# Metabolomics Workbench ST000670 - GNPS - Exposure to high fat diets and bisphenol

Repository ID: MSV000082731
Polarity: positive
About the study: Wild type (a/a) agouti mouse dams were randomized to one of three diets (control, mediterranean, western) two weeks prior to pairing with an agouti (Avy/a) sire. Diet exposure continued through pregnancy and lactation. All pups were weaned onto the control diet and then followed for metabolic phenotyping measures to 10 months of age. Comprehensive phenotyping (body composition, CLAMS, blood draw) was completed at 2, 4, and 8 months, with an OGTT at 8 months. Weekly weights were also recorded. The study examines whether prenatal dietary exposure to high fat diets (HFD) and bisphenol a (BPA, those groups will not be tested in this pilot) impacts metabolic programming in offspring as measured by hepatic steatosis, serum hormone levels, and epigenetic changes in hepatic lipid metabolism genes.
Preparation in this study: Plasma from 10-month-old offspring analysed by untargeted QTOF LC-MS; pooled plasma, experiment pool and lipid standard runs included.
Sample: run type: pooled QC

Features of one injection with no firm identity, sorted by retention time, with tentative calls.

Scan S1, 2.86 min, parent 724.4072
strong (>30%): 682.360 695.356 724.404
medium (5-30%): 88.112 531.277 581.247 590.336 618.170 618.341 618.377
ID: Precursor loses C3H6 to 682.360. Fragments with one fitting formula: 88.112 C5H14N+.

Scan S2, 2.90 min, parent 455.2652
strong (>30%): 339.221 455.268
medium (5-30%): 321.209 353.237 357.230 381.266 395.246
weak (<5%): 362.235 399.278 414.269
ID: Precursor loses C2H4O2 to 395.246, C2H2O3 to 381.266. Candidate ion formulas, none certain: C25H35N4O4+, score 0.18.

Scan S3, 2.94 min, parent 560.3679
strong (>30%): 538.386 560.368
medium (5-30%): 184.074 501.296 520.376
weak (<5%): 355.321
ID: Ion formula C27H56NNaO7P+; adduct and structure open. Some main peaks are unassigned, so the spectrum may be mixed.

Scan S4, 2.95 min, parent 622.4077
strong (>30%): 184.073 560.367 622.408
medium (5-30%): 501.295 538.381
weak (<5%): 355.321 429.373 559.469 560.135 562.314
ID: A weak lead: PC 23:1;O, C31H60NO9P, [M+H]+. Estimated probability 0.64.
Assigned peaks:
- 184.073 C5H15NO4P+
- 429.373 C29H49O2+
- 560.367 C29H55NO7P+
- 622.408 C31H61NO9P+ precursor

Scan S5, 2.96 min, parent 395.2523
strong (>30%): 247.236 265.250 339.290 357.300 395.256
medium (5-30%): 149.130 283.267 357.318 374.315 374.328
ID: Not annotated.

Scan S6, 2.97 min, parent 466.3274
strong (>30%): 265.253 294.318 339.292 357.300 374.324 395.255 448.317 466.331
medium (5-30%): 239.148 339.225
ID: Likely formula C23H48NO6P ([M+H]+, ion C23H49NO6P+). A better scan would help confirm this. Estimated probability 0.81.
Assigned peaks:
- 265.253 C18H33O+
- 294.318 C20H40N+
- 339.292 C21H39O3+
- 395.255 C19H40O6P+
- 448.317 C23H47NO5P+
- 466.331 C23H49NO6P+ precursor

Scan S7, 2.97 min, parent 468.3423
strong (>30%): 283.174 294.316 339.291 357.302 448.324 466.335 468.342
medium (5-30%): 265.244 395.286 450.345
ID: Best ion formula, uncertain: C23H51NO6P+. A better scan would help confirm this.

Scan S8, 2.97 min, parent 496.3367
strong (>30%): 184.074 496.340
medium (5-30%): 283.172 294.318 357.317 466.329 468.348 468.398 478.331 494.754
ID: Best ion formula, uncertain: C24H51NO7P+. A better scan would help confirm this. Estimated probability 0.85.
Assigned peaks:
- 184.074 C5H15NO4P+
- 466.329 C23H49NO6P+
- 468.348 C23H51NO6P+
- 478.331 C24H49NO6P+
- 496.340 C24H51NO7P+ precursor

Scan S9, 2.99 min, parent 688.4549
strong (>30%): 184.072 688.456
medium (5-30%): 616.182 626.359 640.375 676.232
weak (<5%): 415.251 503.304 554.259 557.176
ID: Likely the lipid PS 30:1 (C36H68NO10P, [M+H-H2O]+).

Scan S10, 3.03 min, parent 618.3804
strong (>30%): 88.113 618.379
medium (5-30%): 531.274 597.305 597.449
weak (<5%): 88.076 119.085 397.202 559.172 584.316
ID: Fragments with one fitting formula: 88.113 C5H14N+, 88.076 C4H10NO+. Candidate ion formulas, none certain: C38H52NO6+, score 0.09.

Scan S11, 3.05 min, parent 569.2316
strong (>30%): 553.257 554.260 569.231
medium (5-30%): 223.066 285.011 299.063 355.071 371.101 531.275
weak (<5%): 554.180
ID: Best ion formula, uncertain: C33H38KO6+. This ion alone may not settle the call. Some main peaks are unassigned, so the spectrum may be mixed.

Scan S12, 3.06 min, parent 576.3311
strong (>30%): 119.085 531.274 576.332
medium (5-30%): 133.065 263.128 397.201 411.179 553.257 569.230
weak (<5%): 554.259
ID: Precursor loses C2H7N to 531.274. Fragments with one fitting formula: 119.085 C9H11+. Candidate ion formulas, none certain: C28H51NO9P+, score 0.19.

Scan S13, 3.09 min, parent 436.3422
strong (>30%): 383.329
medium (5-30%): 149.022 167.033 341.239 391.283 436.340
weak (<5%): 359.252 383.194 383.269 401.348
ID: Ion formula C26H46NO4+; adduct and structure open. A better scan would help confirm this. Some main peaks are unassigned, so the spectrum may be mixed.

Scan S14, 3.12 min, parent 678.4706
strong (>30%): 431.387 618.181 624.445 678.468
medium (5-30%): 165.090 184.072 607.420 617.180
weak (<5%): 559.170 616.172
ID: A weak lead: PC 27:1;O, C35H68NO9P, [M+H]+. A better scan would help confirm this. Estimated probability 0.62.
Assigned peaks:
- 165.090 C10H13O2+
- 184.072 C5H15NO4P+
- 431.387 C29H51O2+
- 678.468 C35H69NO9P+ precursor

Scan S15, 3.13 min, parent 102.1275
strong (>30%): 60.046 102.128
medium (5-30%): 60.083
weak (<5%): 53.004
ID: Best ion formula, uncertain: C6H16N+.

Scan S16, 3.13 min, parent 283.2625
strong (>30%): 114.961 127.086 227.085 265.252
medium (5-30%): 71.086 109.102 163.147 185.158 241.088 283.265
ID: Likely the lipid FA 18:1 (C18H34O2, [M+H]+).

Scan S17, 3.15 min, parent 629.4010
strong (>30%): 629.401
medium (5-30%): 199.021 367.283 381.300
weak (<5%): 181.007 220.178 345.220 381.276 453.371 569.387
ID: Best ion formula, uncertain: C35H58NaO8+. This ion alone may not settle the call. Estimated probability 0.68.
Assigned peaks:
- 199.021 C6H8NaO6+
- 381.276 C24H38NaO2+
- 453.371 C29H50NaO2+
- 569.387 C35H53O6+
- 629.401 C35H58NaO8+ precursor

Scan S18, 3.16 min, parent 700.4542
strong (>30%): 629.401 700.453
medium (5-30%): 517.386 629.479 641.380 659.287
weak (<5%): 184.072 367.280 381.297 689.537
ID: A weak lead: PS O-29:1, C35H68NO9P, [M+Na]+. This ion alone may not settle the call. Estimated probability 0.58.
Assigned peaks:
- 367.280 C20H40NaO4+
- 381.297 C21H42NaO4+
- 641.380 C32H59NaO9P+
- 700.453 C35H68NNaO9P+ precursor

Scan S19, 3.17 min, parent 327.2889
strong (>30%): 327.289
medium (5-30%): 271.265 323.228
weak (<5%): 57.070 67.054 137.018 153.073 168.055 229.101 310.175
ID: Best ion formula, uncertain: C20H39O3+. A better scan would help confirm this.

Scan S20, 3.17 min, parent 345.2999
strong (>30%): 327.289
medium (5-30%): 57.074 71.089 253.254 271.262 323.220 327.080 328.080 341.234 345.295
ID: Likely formula C20H40O4 ([M+H]+, ion C20H41O4+). A better scan would help confirm this. Estimated probability 0.85.
Assigned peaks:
- 253.254 C17H33O+
- 271.262 C17H35O2+
- 327.289 C20H39O3+

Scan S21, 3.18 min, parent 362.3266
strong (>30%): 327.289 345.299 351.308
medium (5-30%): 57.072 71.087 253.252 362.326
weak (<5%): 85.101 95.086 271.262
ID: Likely the lipid MG 17:0 (C20H40O4, [M+NH4]+). Estimated probability 0.81.
Assigned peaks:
- 71.087 C5H11+
- 253.252 C17H33O+
- 327.289 C20H39O3+
- 345.299 C20H41O4+
- 362.326 C20H44NO4+ precursor

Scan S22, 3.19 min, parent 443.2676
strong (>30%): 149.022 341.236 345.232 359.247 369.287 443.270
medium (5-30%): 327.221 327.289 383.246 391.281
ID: Best ion formula, uncertain: C27H40O3P+. May be an in-source fragment.

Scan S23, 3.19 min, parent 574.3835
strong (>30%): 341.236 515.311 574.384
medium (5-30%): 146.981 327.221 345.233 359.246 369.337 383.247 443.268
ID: Likely formula C28H58NO7P ([M+Na]+, ion C28H58NNaO7P+).

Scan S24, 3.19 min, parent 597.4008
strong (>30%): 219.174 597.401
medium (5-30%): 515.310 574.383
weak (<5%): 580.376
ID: Best ion formula, uncertain: C34H53N4O5+. Estimated probability 0.59.
Ranked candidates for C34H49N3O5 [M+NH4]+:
- Cn1c(=O)n(Cc2cc(C(C)(C)C)c(O)c(C(C)(C)C)c2)c(=O)n(Cc2cc(C(C)(C)C)c(O)c(C(C)(C)C)c2)c1=O (0.50)
- something else (0.50)
Assigned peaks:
- 219.174 C15H23O+
- 580.376 C34H50N3O5+
- 597.401 C34H53N4O5+ precursor

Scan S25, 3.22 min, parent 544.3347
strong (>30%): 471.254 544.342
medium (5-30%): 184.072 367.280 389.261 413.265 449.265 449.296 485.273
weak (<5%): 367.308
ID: Best ion formula, uncertain: C26H52NNaO7P+. A better scan would help confirm this. Some main peaks are unassigned, so the spectrum may be mixed.

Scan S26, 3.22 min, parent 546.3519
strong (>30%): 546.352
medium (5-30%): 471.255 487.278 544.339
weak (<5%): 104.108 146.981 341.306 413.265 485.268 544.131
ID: Likely the lipid LPC 18:0 (C26H54NO7P, [M+Na]+). Estimated probability 0.72.
Assigned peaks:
- 104.108 C5H14NO+
- 146.981 C2H5NaO4P+
- 341.306 C21H41O3+
- 487.278 C23H45NaO7P+
- 546.352 C26H54NNaO7P+ precursor

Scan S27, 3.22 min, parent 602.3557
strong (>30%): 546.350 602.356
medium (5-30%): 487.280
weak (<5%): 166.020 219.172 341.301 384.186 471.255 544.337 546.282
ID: Ion formula C34H49N3NaO5+; adduct and structure open. A better scan would help confirm this.

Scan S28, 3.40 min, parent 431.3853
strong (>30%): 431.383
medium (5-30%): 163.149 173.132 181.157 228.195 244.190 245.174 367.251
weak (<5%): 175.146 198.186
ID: Fragments with one fitting formula: 163.149 C12H19+.

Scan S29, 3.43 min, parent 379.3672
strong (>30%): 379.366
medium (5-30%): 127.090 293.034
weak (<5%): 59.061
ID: Best ion formula, uncertain: C24H47N2O+. A better scan would help confirm this.

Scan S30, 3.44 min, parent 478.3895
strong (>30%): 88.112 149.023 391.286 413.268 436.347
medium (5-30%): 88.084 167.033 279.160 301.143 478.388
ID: Best ion formula, uncertain: C29H52NO4+. A better scan would help confirm this. Estimated probability 0.84.
Assigned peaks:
- 88.112 C5H14N+
- 149.023 C8H5O3+
- 167.033 C8H7O4+
- 279.160 C16H23O4+
- 391.286 C24H39O4+
- 478.388 C29H52NO4+ precursor
